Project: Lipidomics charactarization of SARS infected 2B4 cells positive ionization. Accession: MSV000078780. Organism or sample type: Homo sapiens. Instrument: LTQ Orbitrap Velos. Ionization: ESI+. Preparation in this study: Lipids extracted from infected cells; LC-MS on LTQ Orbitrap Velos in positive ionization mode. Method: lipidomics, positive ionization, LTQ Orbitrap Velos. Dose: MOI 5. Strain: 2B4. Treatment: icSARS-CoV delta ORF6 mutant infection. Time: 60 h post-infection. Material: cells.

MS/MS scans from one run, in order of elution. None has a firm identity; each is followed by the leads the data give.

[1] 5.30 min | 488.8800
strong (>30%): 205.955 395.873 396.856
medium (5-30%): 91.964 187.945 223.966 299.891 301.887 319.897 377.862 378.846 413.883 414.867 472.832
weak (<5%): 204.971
Likely inorganic or metal-containing ion.

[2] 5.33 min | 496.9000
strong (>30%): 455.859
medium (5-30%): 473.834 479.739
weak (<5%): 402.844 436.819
Likely inorganic or metal-containing ion.

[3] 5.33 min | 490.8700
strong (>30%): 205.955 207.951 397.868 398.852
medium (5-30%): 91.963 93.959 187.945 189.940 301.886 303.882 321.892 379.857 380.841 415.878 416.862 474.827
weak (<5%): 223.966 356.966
Likely inorganic or metal-containing ion.

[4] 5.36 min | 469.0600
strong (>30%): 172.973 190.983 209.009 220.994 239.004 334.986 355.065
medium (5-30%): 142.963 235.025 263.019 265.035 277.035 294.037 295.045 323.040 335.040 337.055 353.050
Likely metal adduct ion.

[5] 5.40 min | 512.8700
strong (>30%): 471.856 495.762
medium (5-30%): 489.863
Likely inorganic or metal-containing ion.

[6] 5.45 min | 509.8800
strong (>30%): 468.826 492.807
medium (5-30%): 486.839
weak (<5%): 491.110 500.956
Likely inorganic or metal-containing ion.

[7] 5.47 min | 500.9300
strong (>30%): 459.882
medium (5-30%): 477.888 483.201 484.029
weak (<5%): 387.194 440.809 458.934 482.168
Likely inorganic or metal-containing ion. This scan alone may not settle the call.

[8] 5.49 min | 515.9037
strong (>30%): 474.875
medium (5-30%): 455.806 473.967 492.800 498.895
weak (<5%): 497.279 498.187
Likely inorganic or metal-containing ion.

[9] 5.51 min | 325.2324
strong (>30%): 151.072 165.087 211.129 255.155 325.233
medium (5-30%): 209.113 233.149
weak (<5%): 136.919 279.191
Formula candidates: C17H34NaO4+ (score 0.20, explains 83%).

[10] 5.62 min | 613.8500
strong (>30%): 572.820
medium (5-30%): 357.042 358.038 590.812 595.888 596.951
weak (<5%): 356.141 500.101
Likely inorganic or metal-containing ion. This scan alone may not settle the call.

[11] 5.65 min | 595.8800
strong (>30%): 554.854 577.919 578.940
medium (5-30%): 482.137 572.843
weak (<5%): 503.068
Likely inorganic or metal-containing ion. This scan alone may not settle the call.

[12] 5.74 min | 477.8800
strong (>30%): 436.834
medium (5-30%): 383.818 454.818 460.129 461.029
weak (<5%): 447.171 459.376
Likely inorganic or metal-containing ion. This scan alone may not settle the call.

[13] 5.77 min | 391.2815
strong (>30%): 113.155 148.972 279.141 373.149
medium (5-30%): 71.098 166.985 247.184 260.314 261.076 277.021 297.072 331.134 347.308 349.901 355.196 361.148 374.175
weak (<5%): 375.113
Best ion formula, uncertain: C24H39O4+. This scan alone may not settle the call. Some main peaks are unassigned, so the spectrum may be mixed.

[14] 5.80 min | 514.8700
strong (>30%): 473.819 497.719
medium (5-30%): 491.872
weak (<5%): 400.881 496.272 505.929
Likely inorganic or metal-containing ion.

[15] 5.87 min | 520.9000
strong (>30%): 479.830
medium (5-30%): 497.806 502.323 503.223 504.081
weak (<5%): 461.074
Likely inorganic or metal-containing ion. This scan alone may not settle the call.

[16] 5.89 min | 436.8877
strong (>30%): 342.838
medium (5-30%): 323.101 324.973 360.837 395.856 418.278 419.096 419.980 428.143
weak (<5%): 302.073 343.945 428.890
Likely inorganic or metal-containing ion. This scan alone may not settle the call.

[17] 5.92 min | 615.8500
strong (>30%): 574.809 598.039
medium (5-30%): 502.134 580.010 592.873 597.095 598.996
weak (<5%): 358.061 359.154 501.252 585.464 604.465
Likely inorganic or metal-containing ion. This scan alone may not settle the call.

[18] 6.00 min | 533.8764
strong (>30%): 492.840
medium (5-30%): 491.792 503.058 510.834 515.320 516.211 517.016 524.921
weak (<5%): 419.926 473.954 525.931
Likely inorganic or metal-containing ion. This scan alone may not settle the call.

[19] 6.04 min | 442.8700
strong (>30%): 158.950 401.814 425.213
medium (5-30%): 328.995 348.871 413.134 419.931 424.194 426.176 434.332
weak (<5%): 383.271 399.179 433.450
Likely inorganic or metal-containing ion. This scan alone may not settle the call.

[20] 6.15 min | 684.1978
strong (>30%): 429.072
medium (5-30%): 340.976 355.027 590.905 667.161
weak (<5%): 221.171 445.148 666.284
Likely siloxane background ion. This scan alone may not settle the call.

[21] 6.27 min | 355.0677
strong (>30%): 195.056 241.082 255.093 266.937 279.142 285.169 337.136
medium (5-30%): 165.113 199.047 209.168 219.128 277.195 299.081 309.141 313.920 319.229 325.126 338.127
Likely siloxane background ion. This scan alone may not settle the call.

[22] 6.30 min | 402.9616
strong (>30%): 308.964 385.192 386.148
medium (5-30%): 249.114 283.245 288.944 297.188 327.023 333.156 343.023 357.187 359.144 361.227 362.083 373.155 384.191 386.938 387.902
Likely inorganic or metal-containing ion. This scan alone may not settle the call.

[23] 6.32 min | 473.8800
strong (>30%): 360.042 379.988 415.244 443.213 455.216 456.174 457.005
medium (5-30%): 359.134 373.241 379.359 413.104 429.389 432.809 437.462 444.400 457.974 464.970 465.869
Likely inorganic or metal-containing ion. This scan alone may not settle the call.

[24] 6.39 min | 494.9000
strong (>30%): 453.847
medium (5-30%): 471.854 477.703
Likely inorganic or metal-containing ion. This scan alone may not settle the call.

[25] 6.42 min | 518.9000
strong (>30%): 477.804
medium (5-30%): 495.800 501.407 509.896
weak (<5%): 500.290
Likely inorganic or metal-containing ion. This scan alone may not settle the call.
